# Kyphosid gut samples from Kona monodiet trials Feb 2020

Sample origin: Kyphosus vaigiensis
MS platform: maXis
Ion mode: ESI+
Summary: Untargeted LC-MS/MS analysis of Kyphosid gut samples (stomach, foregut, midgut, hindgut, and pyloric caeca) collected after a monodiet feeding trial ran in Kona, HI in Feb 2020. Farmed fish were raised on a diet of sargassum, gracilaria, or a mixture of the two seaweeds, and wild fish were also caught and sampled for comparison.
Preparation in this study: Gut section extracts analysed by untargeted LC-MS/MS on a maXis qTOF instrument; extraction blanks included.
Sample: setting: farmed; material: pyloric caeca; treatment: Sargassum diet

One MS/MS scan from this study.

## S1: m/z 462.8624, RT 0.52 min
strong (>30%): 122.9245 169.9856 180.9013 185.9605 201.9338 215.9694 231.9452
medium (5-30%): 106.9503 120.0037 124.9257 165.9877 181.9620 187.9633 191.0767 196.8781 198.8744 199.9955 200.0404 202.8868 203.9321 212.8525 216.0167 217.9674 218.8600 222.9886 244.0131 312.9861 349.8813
Reads as inorganic or metal-containing ion. (p = 0.65)
